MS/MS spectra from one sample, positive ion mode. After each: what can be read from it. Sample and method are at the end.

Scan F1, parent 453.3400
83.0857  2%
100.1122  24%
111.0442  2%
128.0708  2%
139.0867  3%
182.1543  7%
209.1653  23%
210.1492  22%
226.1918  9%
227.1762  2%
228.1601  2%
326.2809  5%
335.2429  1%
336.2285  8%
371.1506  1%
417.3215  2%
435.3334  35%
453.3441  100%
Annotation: Low-mass fragments fit 139.0867 C7H11N2O+, 128.0708 C6H10NO2+, 111.0442 C6H7O2+, 100.1122 C6H14N+, 83.0857 C6H11+. It comes off at 278 s.

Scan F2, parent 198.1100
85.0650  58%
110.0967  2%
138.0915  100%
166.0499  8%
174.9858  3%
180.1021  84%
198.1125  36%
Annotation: Ion C10H16NO3+, likely [M+H]+ of C10H15NO3; structure open. It comes off at 230 s.
Peaks:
  198.1125 = C10H16NO3+ precursor
  180.1021 = C10H14NO2+
  138.0915 = C8H12NO+
  85.0650 = C5H9O+

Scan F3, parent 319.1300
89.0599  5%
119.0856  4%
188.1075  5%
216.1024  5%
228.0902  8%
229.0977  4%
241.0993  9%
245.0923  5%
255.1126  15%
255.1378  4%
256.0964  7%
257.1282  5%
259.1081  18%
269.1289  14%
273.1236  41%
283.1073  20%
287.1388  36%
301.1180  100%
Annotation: Ion C16H19N2O5+, likely [M+H]+ of C16H18N2O5; structure open. This scan alone may not settle the call. It comes off at 284 s.
Peaks:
  301.1180 = C16H17N2O4+
  283.1073 = C16H15N2O3+
  273.1236 = C15H17N2O3+
  259.1081 = C14H15N2O3+
  257.1282 = C15H17N2O2+
  256.0964 = C15H14NO3+
  255.1126 = C15H15N2O2+
  245.0923 = C13H13N2O3+
  229.0977 = C13H13N2O2+
  216.1024 = C13H14NO2+
  188.1075 = C12H14NO+
  119.0856 = C9H11+
  89.0599 = C4H9O2+

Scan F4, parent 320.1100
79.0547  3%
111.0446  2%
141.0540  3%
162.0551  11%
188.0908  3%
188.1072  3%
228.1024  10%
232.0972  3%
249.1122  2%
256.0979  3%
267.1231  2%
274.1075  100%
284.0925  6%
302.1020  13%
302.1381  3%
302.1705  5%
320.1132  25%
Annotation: Ion formula probably C14H19NNaO6+. This ion alone may not settle the call. It comes off at 251 s.

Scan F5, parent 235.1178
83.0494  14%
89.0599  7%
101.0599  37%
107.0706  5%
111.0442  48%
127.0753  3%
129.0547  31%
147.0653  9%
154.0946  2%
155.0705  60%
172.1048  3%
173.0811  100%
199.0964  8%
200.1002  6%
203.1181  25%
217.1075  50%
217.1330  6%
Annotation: Tentatively 6-[2-(2-hydroxyethoxy)ethoxy]-6-oxohexanoic acid, O=C(O)CCCCC(=O)OCCOCCO (C10H18O6, [M+H]+). Class: Hydroxy acids and derivatives. It comes off at 209 s.
Peaks:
  217.1075 = C10H17O5+
  199.0964 = C10H15O4+
  173.0811 = C8H13O4+
  155.0705 = C8H11O3+
  147.0653 = C6H11O4+
  129.0547 = C6H9O3+
  111.0442 = C6H7O2+
  107.0706 = C4H11O3+
  101.0599 = C5H9O2+
  89.0599 = C4H9O2+
  83.0494 = C5H7O+
Structure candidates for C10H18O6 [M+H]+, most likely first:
  6-[2-(2-hydroxyethoxy)ethoxy]-6-oxohexanoic acid, O=C(O)CCCCC(=O)OCCOCCO 0.53
  bis(2-hydroxyethyl) hexanedioate, O=C(CCCCC(=O)OCCO)OCCO 0.18
  something else 0.29

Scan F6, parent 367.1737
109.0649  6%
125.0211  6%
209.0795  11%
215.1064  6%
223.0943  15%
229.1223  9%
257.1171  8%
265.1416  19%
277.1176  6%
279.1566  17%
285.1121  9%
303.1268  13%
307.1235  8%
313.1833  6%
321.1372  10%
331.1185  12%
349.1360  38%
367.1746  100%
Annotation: Low-mass fragments fit 109.0649 C7H9O+. It comes off at 258 s.

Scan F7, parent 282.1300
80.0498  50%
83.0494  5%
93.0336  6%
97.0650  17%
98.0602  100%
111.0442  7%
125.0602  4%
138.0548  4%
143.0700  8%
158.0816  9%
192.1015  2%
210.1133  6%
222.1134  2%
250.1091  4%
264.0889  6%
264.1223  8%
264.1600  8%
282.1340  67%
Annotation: Tentative formulas, best first: C9H20N3O7+, score 0.86. Top candidate: [M+H]+ of C9H19N3O7. If C9H20N3O7+: assigned ions: 158.0816 C7H12NO3+, 143.0700 C7H11O3+, 125.0602 C7H9O2+, 111.0442 C6H7O2+, 98.0602 C5H8NO+, 97.0650 C6H9O+, 93.0336 C6H5O+, 83.0494 C5H7O+, 80.0498 C5H6N+. It comes off at 201 s.

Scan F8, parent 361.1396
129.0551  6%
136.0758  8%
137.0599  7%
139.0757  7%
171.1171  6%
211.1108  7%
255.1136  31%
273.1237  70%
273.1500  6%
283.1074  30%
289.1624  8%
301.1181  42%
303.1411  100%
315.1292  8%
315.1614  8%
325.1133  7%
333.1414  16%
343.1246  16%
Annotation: Neutral losses: C2H4O2 to 301.1181. Low-mass fragments fit 171.1171 C13H15+, 136.0758 C8H10NO+, 129.0551 C6H9O3+. It comes off at 266 s.

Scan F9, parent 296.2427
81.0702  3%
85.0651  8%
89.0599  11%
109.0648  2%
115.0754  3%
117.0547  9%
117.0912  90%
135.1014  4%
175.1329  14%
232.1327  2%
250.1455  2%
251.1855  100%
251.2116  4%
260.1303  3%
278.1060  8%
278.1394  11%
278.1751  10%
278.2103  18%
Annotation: Tentatively CCOCC(C)OCC(C)OCC(C)OCC(C)O (C14H30O5, [M+NH4]+). Class: Organooxygen compounds. It comes off at 276 s.
Peaks:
  251.1855 = C12H27O5+
  117.0912 = C6H13O2+
  117.0547 = C5H9O3+
  89.0599 = C4H9O2+
  85.0651 = C5H9O+
Structure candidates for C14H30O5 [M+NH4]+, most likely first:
  CCOCC(C)OCC(C)OCC(C)OCC(C)O 0.58
  2-[2-[2-(2-ethoxypropoxy)propoxy]propoxy]propan-1-ol, CCOC(C)COC(C)COC(C)COC(C)CO 0.06
  something else 0.36

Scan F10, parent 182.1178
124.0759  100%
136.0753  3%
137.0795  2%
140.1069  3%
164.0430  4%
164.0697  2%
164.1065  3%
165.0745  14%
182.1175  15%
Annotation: Ion C10H16NO2+, likely [M+H]+ of C10H15NO2; structure open. It comes off at 270 s.
Peaks:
  182.1175 = C10H16NO2+ precursor
  124.0759 = C7H10NO+

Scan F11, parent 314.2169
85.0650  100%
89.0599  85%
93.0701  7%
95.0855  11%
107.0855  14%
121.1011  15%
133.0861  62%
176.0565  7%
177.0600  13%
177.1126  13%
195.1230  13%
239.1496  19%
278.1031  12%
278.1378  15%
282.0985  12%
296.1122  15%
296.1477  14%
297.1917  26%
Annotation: Ion C13H32NO7+, likely [M+NH4]+ of C13H28O7; structure open. This scan alone may not settle the call. It comes off at 205 s.
Peaks:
  297.1917 = C13H29O7+
  239.1496 = C10H23O6+
  195.1230 = C8H19O5+
  133.0861 = C6H13O3+
  121.1011 = C9H13+
  107.0855 = C8H11+
  95.0855 = C7H11+
  93.0701 = C7H9+
  89.0599 = C4H9O2+
  85.0650 = C5H9O+

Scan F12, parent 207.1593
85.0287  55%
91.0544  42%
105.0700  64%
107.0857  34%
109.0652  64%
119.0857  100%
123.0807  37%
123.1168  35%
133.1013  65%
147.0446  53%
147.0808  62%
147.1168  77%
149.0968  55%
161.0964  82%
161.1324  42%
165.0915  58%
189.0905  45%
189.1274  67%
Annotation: Ion C10H23O4+, likely [M+H]+ of C10H22O4; structure open. It comes off at 281 s.

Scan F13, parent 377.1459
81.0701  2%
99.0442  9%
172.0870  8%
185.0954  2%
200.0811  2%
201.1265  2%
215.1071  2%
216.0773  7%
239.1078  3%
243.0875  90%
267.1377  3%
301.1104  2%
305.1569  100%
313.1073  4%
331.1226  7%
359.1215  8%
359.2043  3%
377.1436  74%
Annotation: Low-mass fragments fit 172.0870 C10H10N3+, 99.0442 C5H7O2+. It comes off at 224 s.

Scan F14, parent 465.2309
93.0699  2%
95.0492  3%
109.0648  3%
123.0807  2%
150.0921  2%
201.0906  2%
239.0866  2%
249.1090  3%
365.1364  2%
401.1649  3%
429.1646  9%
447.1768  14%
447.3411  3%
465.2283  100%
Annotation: Low-mass fragments fit 150.0921 C9H12NO+, 123.0807 C8H11O+, 109.0648 C7H9O+, 95.0492 C6H7O+, 93.0699 C7H9+. It comes off at 275 s.

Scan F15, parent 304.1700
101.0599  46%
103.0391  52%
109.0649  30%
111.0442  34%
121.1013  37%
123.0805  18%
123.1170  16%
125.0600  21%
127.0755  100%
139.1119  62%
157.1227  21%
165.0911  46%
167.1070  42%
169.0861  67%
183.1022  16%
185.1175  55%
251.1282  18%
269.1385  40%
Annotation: Low-mass fragments fit 157.1227 C9H17O2+, 139.1119 C9H15O+, 127.0755 C7H11O2+, 125.0600 C7H9O2+, 123.1170 C9H15+, 123.0805 C8H11O+, 121.1013 C9H13+, 111.0442 C6H7O2+, 109.0649 C7H9O+, 103.0391 C4H7O3+, 101.0599 C5H9O2+. It comes off at 223 s.

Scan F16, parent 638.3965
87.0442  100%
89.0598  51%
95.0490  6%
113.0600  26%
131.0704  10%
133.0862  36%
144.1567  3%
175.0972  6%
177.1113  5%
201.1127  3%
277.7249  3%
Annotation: Ion formula probably C27H60NO15+. It comes off at 282 s.
Peaks:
  175.0972 = C8H15O4+
  133.0862 = C6H13O3+
  131.0704 = C6H11O3+
  113.0600 = C6H9O2+
  95.0490 = C6H7O+
  89.0598 = C4H9O2+
  87.0442 = C4H7O2+

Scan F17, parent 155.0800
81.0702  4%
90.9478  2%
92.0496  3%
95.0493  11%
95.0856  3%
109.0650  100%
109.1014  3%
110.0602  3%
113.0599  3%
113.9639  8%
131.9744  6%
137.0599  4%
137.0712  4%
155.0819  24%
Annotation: Ion C7H11N2O2+, likely [M+H]+ of C7H10N2O2; structure open. It comes off at 256 s.

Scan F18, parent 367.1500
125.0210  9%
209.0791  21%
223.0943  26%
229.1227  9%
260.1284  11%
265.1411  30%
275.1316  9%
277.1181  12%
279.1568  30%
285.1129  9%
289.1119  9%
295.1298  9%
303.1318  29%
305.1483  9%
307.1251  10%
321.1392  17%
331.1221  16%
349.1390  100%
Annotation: Ion C17H23N2O7+, likely [M+H]+ of C17H22N2O7; structure open. It comes off at 258 s.
Peaks:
  349.1390 = C17H21N2O6+
  303.1318 = C13H21NO7+•
  295.1298 = C14H19N2O5+
  277.1181 = C14H17N2O4+
  260.1284 = C15H18NO3+
  229.1227 = C15H17O2+

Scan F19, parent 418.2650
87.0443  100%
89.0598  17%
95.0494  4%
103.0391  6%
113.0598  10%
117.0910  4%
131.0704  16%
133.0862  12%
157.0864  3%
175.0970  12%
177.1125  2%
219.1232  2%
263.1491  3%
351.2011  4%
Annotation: Tentatively COC(O)COCCOCCOCCOCCOCCOCCOCCO or a related isomer (C17H36O10, [M+NH4]+). It comes off at 224 s.
Peaks:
  175.0970 = C8H15O4+
  133.0862 = C6H13O3+
  131.0704 = C6H11O3+
  113.0598 = C6H9O2+
  103.0391 = C4H7O3+
  89.0598 = C4H9O2+
  87.0443 = C4H7O2+
Structure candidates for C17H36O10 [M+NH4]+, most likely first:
  COC(O)COCCOCCOCCOCCOCCOCCOCCO 0.17
  something else 0.83

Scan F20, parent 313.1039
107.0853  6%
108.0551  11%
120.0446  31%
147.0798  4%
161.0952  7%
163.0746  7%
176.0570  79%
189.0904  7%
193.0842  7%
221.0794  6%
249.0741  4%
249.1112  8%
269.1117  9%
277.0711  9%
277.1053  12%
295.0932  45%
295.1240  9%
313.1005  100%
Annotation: Neutral losses: H2O to 295.0932. Low-mass fragments fit 108.0551 C5H6N3+, 107.0853 C8H11+. Tentative formulas, best first: C14H13N6O3+, score 0.10. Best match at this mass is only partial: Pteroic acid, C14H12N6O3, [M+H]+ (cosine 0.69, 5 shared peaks). It comes off at 210 s.

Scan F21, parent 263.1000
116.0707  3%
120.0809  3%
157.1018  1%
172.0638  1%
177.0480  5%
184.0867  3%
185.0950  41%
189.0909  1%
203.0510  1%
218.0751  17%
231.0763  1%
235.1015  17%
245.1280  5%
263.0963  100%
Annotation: Low-mass fragments fit 120.0809 C8H10N+, 116.0707 C5H10NO2+. It comes off at 228 s.

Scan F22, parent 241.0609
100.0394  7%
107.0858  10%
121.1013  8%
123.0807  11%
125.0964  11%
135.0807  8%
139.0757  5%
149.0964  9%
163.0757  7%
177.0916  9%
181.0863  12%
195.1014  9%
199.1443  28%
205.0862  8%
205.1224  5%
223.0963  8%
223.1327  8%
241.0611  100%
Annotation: Low-mass fragments fit 149.0964 C10H13O+, 135.0807 C9H11O+, 125.0964 C8H13O+, 123.0807 C8H11O+, 121.1013 C9H13+, 107.0858 C8H11+, 100.0394 C4H6NO2+. It comes off at 237 s.

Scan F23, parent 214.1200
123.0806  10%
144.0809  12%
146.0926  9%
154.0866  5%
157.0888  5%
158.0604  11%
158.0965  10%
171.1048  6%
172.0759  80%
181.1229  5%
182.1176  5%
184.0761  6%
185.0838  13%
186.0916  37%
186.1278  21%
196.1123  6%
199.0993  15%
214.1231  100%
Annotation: Ion C14H16NO+, likely [M+H]+ of C14H15NO; structure open. It comes off at 221 s.
Peaks:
  214.1231 = C14H16NO+ precursor
  199.0993 = C13H13NO+•
  196.1123 = C14H14N+
  186.1278 = C13H16N+
  186.0916 = C12H12NO+
  185.0838 = C12H11NO+•
  184.0761 = C12H10NO+
  172.0759 = C11H10NO+
  158.0965 = C11H12N+
  158.0604 = C10H8NO+
  144.0809 = C10H10N+
  123.0806 = C8H11O+

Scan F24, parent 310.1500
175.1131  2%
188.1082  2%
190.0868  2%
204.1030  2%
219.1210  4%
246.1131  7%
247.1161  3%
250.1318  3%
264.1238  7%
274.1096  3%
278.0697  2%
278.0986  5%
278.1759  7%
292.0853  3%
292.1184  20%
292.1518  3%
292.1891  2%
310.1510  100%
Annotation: Not annotated. It comes off at 229 s.

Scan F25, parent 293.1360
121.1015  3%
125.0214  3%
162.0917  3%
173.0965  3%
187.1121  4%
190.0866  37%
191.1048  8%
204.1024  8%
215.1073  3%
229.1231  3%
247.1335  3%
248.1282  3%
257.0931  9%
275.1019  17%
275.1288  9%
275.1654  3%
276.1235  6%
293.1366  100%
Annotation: Ion C14H22NaO5+, likely [M+Na]+ of C14H22O5; structure open. It comes off at 281 s.

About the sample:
Organism: Pseudo-nitzschia delicatissima
MS platform: Q-Exactive
Preparation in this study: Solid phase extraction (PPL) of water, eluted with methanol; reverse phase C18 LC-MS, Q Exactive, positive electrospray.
Material: culture dissolved organic matter
Extract: filtered (DOM)
Project: Pseudonitzschia Metabolomes
Tags: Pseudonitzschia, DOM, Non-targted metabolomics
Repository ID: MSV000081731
